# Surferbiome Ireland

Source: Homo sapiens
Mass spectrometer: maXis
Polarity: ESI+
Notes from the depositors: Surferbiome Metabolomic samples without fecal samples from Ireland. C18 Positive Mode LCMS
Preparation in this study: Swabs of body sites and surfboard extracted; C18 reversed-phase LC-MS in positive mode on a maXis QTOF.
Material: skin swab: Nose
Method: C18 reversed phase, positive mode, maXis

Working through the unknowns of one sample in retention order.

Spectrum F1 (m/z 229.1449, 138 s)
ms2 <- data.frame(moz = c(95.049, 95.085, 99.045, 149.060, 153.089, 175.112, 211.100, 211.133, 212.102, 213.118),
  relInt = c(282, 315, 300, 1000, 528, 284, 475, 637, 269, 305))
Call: Tentative composition C12H21O4+. Some main peaks are unassigned, so the spectrum may be mixed.

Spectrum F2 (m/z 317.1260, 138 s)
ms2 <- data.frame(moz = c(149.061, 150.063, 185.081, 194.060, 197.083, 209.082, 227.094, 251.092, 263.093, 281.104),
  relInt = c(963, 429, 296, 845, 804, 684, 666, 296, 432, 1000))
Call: Neutral losses: 2 H2O to 281.104, 3 H2O to 263.093. Candidate ion formulas, none certain: C15H17N4O4+, score 0.10; C13H22N2O5P+, score 0.09.

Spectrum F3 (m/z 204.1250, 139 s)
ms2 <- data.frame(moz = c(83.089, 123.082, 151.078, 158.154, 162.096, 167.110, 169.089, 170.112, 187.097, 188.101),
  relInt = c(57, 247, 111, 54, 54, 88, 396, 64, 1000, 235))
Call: Neutral losses: NH3 to 187.097.

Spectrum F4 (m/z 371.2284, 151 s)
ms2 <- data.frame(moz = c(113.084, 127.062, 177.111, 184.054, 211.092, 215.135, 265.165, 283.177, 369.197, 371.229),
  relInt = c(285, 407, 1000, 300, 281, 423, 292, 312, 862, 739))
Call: No confident match or formula.

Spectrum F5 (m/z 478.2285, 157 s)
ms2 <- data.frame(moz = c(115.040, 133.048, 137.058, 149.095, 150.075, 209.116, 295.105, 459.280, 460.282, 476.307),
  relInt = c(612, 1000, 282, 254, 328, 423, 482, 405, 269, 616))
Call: Composition C21H36NO11+; not identified further. This scan alone may not settle the call.

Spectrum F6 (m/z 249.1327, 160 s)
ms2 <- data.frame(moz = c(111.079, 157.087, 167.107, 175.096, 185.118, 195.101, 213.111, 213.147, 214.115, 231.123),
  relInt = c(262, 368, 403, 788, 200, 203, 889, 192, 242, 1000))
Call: A weak lead: MG 8:1;O2, C11H20O6, [M+H]+.

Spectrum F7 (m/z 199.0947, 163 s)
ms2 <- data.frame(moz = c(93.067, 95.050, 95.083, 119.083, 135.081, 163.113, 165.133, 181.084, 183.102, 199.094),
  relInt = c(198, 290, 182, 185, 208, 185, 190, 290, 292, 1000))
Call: Tentative composition C8H16NaO4+. This scan alone may not settle the call.

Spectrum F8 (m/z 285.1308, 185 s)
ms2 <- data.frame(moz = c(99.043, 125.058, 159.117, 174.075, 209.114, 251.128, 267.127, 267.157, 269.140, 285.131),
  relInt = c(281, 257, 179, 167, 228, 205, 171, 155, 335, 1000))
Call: Tentative composition C12H22NaO6+. This scan alone may not settle the call.

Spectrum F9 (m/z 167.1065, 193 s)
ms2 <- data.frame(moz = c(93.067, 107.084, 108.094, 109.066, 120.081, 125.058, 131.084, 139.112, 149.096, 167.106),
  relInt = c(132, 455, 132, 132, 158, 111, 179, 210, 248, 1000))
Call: Neutral losses: H2O to 149.096, CO to 139.112, 2 H2O to 131.084, C2H4O2 to 107.084. Small ions: 120.081 C8H10N+.

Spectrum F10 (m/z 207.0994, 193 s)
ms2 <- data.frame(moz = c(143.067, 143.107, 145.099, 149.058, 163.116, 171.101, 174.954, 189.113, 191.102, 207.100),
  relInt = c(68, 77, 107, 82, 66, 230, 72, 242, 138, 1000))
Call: Small ions: 143.107 C8H15O2+.

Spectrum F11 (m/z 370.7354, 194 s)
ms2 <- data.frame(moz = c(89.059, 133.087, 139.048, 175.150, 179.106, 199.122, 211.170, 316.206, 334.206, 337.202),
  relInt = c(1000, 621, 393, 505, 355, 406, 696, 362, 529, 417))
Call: Small ions: 133.087 C6H13O3+.

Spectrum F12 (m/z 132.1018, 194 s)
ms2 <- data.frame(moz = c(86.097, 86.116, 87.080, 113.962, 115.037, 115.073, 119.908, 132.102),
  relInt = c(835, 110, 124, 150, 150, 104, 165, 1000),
  ion = c("C5H12N+ (loss of CH2O2)", NA, "C5H11O+ (loss of CH3NO)", NA, NA, NA, NA, "precursor"))
Call: C6H14NO2+; most likely C6H13NO2 as [M+H]+. No structure assigned.

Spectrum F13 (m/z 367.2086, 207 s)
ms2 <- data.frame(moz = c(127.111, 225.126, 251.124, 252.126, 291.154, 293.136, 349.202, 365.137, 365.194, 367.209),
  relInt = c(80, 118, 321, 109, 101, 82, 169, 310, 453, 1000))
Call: Tentative composition C18H32NaO6+. This scan alone may not settle the call.

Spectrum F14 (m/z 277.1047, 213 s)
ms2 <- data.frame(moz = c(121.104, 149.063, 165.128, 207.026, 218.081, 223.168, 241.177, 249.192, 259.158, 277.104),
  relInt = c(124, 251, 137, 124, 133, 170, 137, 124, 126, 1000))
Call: Tentative composition C13H18NaO5+. Another ion of the same compound would help confirm this. Some main peaks are unassigned, so the spectrum may be mixed.

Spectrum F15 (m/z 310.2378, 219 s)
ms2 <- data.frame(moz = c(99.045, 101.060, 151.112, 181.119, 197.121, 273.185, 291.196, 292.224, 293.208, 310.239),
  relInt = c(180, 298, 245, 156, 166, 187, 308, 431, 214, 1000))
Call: Tentative composition C18H32NO3+.

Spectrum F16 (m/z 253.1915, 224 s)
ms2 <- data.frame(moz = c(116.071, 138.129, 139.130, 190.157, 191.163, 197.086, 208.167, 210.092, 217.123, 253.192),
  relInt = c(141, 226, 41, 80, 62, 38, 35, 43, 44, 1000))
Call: Small ions: 138.129 C9H16N+, 116.071 C5H10NO2+.

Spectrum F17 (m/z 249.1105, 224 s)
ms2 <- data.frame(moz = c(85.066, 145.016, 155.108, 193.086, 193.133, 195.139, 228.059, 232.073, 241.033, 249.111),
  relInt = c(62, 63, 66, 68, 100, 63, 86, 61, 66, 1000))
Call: Tentative composition C12H18NaO4+. This scan alone may not settle the call.

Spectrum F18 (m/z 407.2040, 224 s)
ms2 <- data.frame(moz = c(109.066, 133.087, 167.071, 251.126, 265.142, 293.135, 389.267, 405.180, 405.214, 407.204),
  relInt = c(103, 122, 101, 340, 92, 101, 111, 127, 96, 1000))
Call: Small ions: 167.071 C9H11O3+, 109.066 C7H9O+.

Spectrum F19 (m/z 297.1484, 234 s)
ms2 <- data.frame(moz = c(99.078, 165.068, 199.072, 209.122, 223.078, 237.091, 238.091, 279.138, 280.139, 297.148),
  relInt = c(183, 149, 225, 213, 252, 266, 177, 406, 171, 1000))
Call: C19H21O3+; most likely C19H20O3 as [M+H]+. No structure assigned.

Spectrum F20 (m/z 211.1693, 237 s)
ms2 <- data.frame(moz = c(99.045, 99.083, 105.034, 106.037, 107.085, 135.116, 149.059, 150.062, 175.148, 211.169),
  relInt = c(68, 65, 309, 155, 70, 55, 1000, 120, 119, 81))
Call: Composition C13H23O2+; not identified further. This scan alone may not settle the call. Some main peaks are unassigned, so the spectrum may be mixed.

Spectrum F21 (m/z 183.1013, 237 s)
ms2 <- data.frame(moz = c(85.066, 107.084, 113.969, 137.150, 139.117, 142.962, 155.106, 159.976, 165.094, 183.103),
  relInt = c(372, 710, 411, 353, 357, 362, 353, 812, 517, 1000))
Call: Tentative composition C10H15O3+. Some main peaks are unassigned, so the spectrum may be mixed.

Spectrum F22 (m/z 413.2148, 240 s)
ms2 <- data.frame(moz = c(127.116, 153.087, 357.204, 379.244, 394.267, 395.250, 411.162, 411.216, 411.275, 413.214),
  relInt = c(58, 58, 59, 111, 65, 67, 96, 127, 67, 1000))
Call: Composition C19H34NaO8+; not identified further. Another ion of the same compound would help confirm this.

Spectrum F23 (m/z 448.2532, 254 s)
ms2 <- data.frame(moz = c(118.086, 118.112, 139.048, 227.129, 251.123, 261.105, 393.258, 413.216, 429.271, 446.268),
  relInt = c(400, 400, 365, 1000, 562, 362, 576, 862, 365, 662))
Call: Neutral losses: H2O + NH3 to 413.216. Small ions: 118.086 C5H12NO2+.

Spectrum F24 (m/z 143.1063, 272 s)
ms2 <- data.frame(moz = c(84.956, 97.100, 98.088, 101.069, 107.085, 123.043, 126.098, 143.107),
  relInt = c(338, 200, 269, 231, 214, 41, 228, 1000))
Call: Tentative composition C8H15O2+.

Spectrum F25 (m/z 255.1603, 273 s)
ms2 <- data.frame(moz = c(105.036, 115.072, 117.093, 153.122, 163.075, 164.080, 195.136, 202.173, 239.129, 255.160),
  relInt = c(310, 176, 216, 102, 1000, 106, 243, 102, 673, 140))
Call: Tentative composition C14H23O4+. Some main peaks are unassigned, so the spectrum may be mixed.

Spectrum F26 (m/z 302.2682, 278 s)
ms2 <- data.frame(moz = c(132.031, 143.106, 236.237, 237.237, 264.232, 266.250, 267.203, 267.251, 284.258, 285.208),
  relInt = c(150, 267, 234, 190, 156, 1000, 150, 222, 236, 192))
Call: Tentative composition C17H36NO3+. This scan alone may not settle the call.

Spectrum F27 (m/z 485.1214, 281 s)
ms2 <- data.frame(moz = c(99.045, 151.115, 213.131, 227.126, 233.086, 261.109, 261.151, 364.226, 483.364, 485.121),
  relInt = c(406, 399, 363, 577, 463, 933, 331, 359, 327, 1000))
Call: Small ions: 99.045 C5H7O2+.

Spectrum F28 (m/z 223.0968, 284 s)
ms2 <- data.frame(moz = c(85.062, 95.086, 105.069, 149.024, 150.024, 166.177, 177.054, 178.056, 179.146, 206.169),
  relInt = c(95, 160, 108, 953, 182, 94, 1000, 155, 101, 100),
  ion = c(NA, "C7H11+ (loss of C5H4O4)", "C8H9+ (loss of C4H6O4)", "C8H5O3+ (loss of C4H10O)", NA, NA, "C10H9O3+ (loss of C2H6O)", NA, NA, NA))
Call: Tentatively Diethyl phthalate, CCOC(=O)c1ccccc1C(=O)OCC (C12H14O4, [M+H]+).
Structure candidates for C12H14O4 [M+H]+, most likely first: Diethyl phthalate, CCOC(=O)c1ccccc1C(=O)OCC: 0.56; something else: 0.44

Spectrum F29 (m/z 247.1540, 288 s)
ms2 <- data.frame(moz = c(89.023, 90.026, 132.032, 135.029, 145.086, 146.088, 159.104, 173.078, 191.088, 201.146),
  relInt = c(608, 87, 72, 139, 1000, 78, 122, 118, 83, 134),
  ion = c("C3H5O3+ (loss of C9H18O2)", NA, NA, "C4H7O5+ (loss of C8H16)", "C7H13O3+ (loss of C5H10O2)", NA, NA, NA, NA, NA))
Call: Tentative composition C12H23O5+. This scan alone may not settle the call.
Structure candidates for C12H22O5 [M+H]+, most likely first: butyl 2-(2-butoxy-2-oxoethoxy)acetate, CCCCOC(=O)COCC(=O)OCCCC: 0.09; dibutyl (s)-malate, CCCCOC(=O)CC(O)C(=O)OCCCC: 0.07; something else: 0.84

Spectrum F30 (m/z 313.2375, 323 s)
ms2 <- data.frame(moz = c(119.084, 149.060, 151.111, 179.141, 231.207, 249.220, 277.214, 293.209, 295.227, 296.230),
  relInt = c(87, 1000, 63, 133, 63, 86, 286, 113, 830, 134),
  ion = c(NA, "C9H9O2+ (loss of C9H24O2)", "C10H15O+ (loss of C8H18O3)", NA, NA, "C17H29O+ (loss of CH2O2 + H2O)", NA, NA, "C18H31O3+ (loss of H2O)", NA))
Call: Composition C18H33O4+; not identified further. This scan alone may not settle the call.
